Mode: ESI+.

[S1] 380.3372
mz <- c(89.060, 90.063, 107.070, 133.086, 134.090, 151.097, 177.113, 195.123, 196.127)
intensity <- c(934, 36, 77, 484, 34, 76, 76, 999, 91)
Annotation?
[M+NH4]+ of C20H42O5; a weak lead is 3,6,9,12-Tetraoxatetracosan-1-ol, CCCCCCCCCCCCOCCOCCOCCOCCO or something close to it. Likely class: Organooxygen compounds. RT 6.0 min.
Ranked candidates for C20H42O5 [M+NH4]+: 3,6,9,12-Tetraoxatetracosan-1-ol, CCCCCCCCCCCCOCCOCCOCCOCCO, p=69% | 2-[2-[2-(2-dodecan-2-yloxyethoxy)ethoxy]ethoxy]ethanol, CCCCCCCCCCC(C)OCCOCCOCCOCCO, p=9% | 2-[2-[2-(2-dodecan-3-yloxyethoxy)ethoxy]ethoxy]ethanol, CCCCCCCCCC(CC)OCCOCCOCCOCCO, p=6% | something else, p=16%
Assigned peaks: 195.123 C8H19O5+ | 151.097 C6H15O4+ | 107.070 C4H11O3+

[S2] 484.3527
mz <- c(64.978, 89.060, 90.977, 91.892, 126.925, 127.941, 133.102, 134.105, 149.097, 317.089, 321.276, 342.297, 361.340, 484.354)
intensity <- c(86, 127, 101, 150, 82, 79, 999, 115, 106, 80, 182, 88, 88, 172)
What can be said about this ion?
By mass alone: 149.097 C10H13O+, 133.102 C10H13+, 89.060 C4H9O2+. Formula: undetermined. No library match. RT 6.2 min.

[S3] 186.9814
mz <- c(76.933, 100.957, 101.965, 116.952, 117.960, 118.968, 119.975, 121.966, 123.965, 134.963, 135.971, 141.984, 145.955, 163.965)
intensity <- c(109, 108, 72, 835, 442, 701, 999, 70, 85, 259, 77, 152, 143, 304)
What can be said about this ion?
Likely inorganic or metal-containing ion. RT 6.3 min.

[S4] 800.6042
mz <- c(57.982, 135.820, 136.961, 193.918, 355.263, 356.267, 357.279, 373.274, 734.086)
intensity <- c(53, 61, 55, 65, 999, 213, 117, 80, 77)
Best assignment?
Ion C48H82NO8+, likely [M+NH4]+ of C48H78O8; structure open. Likely class: Steroids and steroid derivatives. This scan alone may not settle the call. RT 6.2 min.
Ranked candidates for C48H78O8 [M+NH4]+: CC(CCC(=O)O)C1CCC2C3C(O)CC4CC(OC(=O)CCC(C)C5CCC6C7C(O)CC8CC(O)CCC8(C)C7CC(O)C56C)CCC4(C)C3CCC12C, p=15% | CC(CCC(=O)OC1CCC2(C)C(C1)CC(O)C1C2CC(O)C2(C)C(C(C)CCC(=O)O)CCC12)C1CCC2C3C(O)CC4CC(O)CCC4(C)C3CCC12C, p=8% | CC(CCC(=O)OC1CCC2(C)C(C1)CC(O)C1C2CC(O)C2(C)C(C(C)CCC(=O)O)CCC12)C1CCC2C3CCC4CC(O)CCC4(C)C3CC(O)C12C, p=3% | something else, p=74%
Assigned peaks: 373.274 C24H37O3+ | 357.279 C24H37O2+ | 355.263 C24H35O2+

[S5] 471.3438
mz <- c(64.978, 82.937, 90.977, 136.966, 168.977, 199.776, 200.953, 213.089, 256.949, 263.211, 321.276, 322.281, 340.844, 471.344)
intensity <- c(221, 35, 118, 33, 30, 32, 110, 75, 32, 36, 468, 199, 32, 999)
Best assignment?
Ion formula probably C28H48NaO4+. This scan alone may not settle the call. RT 6.2 min.

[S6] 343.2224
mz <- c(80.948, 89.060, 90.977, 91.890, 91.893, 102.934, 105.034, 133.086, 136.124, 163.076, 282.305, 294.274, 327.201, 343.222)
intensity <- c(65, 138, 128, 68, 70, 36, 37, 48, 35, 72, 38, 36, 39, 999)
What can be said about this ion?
By mass alone: 133.086 C6H13O3+, 89.060 C4H9O2+. Formula: undetermined. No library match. RT 6.1 min.

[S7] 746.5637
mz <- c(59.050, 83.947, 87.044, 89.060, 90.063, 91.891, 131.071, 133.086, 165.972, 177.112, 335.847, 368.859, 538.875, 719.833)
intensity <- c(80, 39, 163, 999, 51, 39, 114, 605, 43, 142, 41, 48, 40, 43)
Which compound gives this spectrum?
Ion C37H80NO13+, likely [M+NH4]+ of C37H76O13; structure open. Likely class: Organooxygen compounds. RT 6.1 min.
Ranked candidates for C37H76O13 [M+NH4]+: CCCCCCCCCCCCCOCCOCCOCCOCCOCCOCCOCCOCCOCCOCCOCCOCCO, p=46% | CC(C)CCCCCCCCCCOCCOCCOCCOCCOCCOCCOCCOCCOCCOCCOCCOCCO, p=4% | something else, p=50%
Assigned peaks: 177.112 C8H17O4+ | 133.086 C6H13O3+ | 131.071 C6H11O3+ | 89.060 C4H9O2+ | 87.044 C4H7O2+ | 59.050 C3H7O+

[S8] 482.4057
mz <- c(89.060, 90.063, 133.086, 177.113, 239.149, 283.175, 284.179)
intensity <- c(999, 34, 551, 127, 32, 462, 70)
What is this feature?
Ion C25H56NO7+, likely [M+NH4]+ of C25H52O7; structure open. Likely class: Organooxygen compounds. RT 6.2 min.
Ranked candidates for C25H52O7 [M+NH4]+: CCCCCCCCCCCCCOCCOCCOCCOCCOCCOCCO, p=27% | CCCCCCCCCCCC(C)OCCOCCOCCOCCOCCOCCO (in silico), p=8% | something else, p=65%
Assigned peaks: 283.175 C12H27O7+

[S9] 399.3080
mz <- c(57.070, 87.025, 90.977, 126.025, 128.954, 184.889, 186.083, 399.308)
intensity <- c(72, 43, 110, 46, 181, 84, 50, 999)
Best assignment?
Composition C21H44NaO5+; not identified further. This ion alone may not settle the call. RT 6.3 min.

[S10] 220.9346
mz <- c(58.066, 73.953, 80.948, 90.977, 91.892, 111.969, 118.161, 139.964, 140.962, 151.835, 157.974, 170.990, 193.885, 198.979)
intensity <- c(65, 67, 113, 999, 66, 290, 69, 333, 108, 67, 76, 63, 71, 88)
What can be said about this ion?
Likely inorganic or metal-containing ion. RT 6.2 min.

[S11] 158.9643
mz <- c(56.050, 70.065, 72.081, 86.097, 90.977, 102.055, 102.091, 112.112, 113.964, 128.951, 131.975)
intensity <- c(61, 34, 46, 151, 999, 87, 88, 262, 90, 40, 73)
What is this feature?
Likely inorganic or metal-containing ion. This scan alone may not settle the call. RT 6.3 min.

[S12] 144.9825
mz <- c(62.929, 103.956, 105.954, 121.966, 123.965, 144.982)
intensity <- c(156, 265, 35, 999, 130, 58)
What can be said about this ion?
Likely inorganic or metal-containing ion. RT 6.0 min.

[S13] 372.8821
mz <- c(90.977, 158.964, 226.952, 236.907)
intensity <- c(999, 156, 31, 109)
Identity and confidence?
Likely inorganic or metal-containing ion. RT 6.1 min.

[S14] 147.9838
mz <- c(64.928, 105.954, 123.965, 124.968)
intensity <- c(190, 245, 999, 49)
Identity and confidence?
Likely inorganic or metal-containing ion. RT 6.0 min.

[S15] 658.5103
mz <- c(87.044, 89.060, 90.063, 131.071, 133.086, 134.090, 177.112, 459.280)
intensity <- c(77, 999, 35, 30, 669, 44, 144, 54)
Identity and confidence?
Ion C33H72NO11+, likely [M+NH4]+ of C33H68O11; structure open. Likely class: Organooxygen compounds. RT 6.2 min.
Ranked candidates for C33H68O11 [M+NH4]+: C13-Alcohol-10-ethoxylate, CCCCCCCCCCCCCOCCOCCOCCOCCOCCOCCOCCOCCOCCOCCO, p=23% | CCCCCCCCCCCC(C)OCCOCCOCCOCCOCCOCCOCCOCCOCCOCCO, p=20% | CC(C)CCCCCCCCCCOCCOCCOCCOCCOCCOCCOCCOCCOCCOCCO, p=5% | something else, p=52%
Assigned peaks: 459.280 C20H43O11+ | 177.112 C8H17O4+ | 133.086 C6H13O3+ | 89.060 C4H9O2+ | 87.044 C4H7O2+

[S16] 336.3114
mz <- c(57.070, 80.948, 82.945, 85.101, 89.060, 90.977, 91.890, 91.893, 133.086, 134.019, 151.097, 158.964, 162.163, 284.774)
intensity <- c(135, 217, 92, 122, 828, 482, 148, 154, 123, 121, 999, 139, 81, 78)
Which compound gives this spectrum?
[M+NH4]+ of C18H38O4; probably Triethylene Glycol Monododecyl Ether, CCCCCCCCCCCCOCCOCCOCCO or a near isomer. Likely class: Organooxygen compounds. This scan alone may not settle the call. RT 6.2 min.
Ranked candidates for C18H38O4 [M+NH4]+: Triethylene Glycol Monododecyl Ether, CCCCCCCCCCCCOCCOCCOCCO, p=73% | 2-[2-[2-(10-methylundecoxy)ethoxy]ethoxy]ethanol, CC(C)CCCCCCCCCOCCOCCOCCO, p=3% | something else, p=24%
Assigned peaks: 151.097 C6H15O4+ | 85.101 C6H13+ | 57.070 C4H9+

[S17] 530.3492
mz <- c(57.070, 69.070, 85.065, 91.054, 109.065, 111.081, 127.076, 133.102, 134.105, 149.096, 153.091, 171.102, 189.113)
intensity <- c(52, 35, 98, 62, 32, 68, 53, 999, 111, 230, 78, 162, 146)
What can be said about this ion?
Ion C31H48NO6+, likely [M+NH4]+ of C31H44O6; structure open. Likely class: Benzene and substituted derivatives. RT 6.3 min.
Assigned peaks: 189.113 C9H17O4+ | 171.102 C9H15O3+ | 153.091 C9H13O2+ | 149.096 C10H13O+ | 133.102 C10H13+ | 127.076 C7H11O2+ | 111.081 C7H11O+ | 91.054 C7H7+ | 85.065 C5H9O+ | 57.070 C4H9+

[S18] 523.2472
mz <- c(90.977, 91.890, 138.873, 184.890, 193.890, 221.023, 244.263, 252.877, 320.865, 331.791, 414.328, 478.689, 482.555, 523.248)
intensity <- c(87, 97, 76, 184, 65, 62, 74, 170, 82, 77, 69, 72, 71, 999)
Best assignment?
Ion formula probably C29H40KO6+. This ion alone may not settle the call. RT 6.3 min.

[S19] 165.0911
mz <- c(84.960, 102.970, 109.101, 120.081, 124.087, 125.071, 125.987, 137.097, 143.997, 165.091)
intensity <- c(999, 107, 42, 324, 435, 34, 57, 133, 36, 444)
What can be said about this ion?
Precursor loses CO to 137.097. By mass alone: 137.097 C9H13O+, 124.087 C6H10N3+, 120.081 C8H10N+. Formula: undetermined. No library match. RT 6.0 min.

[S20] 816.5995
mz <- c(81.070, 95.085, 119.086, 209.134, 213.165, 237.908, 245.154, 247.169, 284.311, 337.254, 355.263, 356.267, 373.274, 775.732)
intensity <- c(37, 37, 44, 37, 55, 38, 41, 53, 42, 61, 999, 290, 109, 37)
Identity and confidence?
[M+NH4]+ of C48H78O9; best candidate, uncertain: CC(CCC(=O)OC1CCC2(C)C(C1)CC(O)C1C2CC(O)C2(C)C(C(C)CCC(=O)O)CCC12)C1CCC2C3C(O)CC4CC(O)CCC4(C)C3CC(O)C12C. RT 6.1 min.
Ranked candidates for C48H78O9 [M+NH4]+: CC(CCC(=O)OC1CCC2(C)C(C1)CC(O)C1C2CC(O)C2(C)C(C(C)CCC(=O)O)CCC12)C1CCC2C3C(O)CC4CC(O)CCC4(C)C3CC(O)C12C, p=52% | something else, p=48%
Assigned peaks: 373.274 C24H37O3+ | 355.263 C24H35O2+ | 337.254 C24H33O+ | 247.169 C16H23O2+ | 245.154 C16H21O2+ | 213.165 C16H21+ | 119.086 C9H11+

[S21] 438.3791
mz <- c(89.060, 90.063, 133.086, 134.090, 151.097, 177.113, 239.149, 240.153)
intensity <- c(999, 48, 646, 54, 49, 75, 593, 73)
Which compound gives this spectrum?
Ion C23H52NO6+, likely [M+NH4]+ of C23H48O6; structure open. Likely class: Organooxygen compounds. RT 6.3 min.
Ranked candidates for C23H48O6 [M+NH4]+: 2-[2-[2-[2-(2-tridecoxyethoxy)ethoxy]ethoxy]ethoxy]ethanol, CCCCCCCCCCCCCOCCOCCOCCOCCOCCO, p=20% | CCCCCCCCCCCC(C)OCCOCCOCCOCCOCCO (in silico), p=11% | something else, p=69%
Assigned peaks: 239.149 C10H23O6+ | 151.097 C6H15O4+

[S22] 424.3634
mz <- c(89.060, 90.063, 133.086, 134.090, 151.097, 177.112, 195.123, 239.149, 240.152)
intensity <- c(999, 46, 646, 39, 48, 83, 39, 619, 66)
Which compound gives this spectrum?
[M+NH4]+ of C22H46O6; probably Laureth-5, CCCCCCCCCCCCOCCOCCOCCOCCOCCO or a near isomer. Likely class: Organooxygen compounds. RT 6.0 min.
Ranked candidates for C22H46O6 [M+NH4]+: Laureth-5, CCCCCCCCCCCCOCCOCCOCCOCCOCCO, p=49% | CCCCCCCCCCC(C)OCCOCCOCCOCCOCCO, p=17% | CCCCCCCCCC(CC)OCCOCCOCCOCCOCCO, p=9% | CCCCCCCC(CCCC)OCCOCCOCCOCCOCCO, p=4% | something else, p=21%
Assigned peaks: 239.149 C10H23O6+ | 151.097 C6H15O4+

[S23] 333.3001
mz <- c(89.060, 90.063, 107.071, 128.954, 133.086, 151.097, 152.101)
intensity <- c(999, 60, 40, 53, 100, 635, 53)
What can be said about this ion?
[M+H]+ of C19H40O4; probably 2-[2-(2-tridecoxyethoxy)ethoxy]ethanol, CCCCCCCCCCCCCOCCOCCOCCO or a near isomer. Likely class: Organooxygen compounds. RT 6.3 min.
Ranked candidates for C19H40O4 [M+H]+: 2-[2-(2-tridecoxyethoxy)ethoxy]ethanol, CCCCCCCCCCCCCOCCOCCOCCO, p=70% | something else, p=30%
Assigned peaks: 151.097 C6H15O4+

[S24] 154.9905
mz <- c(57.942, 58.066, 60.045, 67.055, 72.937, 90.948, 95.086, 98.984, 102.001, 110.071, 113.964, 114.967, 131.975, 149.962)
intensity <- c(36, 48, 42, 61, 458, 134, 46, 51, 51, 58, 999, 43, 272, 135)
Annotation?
Likely inorganic or metal-containing ion. RT 6.0 min.

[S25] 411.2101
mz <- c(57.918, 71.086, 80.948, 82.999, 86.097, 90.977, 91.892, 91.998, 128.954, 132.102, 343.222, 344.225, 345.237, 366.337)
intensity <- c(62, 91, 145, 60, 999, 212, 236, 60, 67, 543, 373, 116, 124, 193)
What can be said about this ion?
By mass alone: 132.102 C6H14NO2+, 86.097 C5H12N+, 71.086 C5H11+. Formula: undetermined. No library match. RT 6.1 min.

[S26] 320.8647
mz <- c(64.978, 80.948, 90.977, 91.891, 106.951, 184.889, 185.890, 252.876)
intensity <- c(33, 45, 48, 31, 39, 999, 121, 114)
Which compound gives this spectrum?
Likely inorganic or metal-containing ion. RT 6.3 min.

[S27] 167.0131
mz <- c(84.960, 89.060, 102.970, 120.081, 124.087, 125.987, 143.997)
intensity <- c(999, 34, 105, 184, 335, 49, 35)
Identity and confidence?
Reads as calcium adduct ion (CaC5H7N2O2+). RT 6.3 min.

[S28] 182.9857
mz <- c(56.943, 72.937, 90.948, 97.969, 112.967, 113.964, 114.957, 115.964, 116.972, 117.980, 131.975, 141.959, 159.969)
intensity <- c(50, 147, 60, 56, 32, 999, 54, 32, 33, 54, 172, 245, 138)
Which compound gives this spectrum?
Likely inorganic or metal-containing ion. RT 6.2 min.

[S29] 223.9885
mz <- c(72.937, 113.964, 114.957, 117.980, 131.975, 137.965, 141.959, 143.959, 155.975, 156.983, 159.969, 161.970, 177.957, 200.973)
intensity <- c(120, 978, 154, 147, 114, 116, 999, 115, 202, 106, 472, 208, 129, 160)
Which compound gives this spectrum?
Likely inorganic or metal-containing ion. RT 6.2 min.

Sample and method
Organism: Homo sapiens
Mass spectrometer: Q Exactive
Preparation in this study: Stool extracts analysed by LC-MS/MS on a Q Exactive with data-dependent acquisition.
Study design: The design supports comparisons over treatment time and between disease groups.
Sample metadata: clinical group: inflammatory bowel disease; time: week 3; material: feces
Dataset: Untargeted Metabolomics Samples UCSD
Tags: untargeted metabolomics, LCMS
Accession: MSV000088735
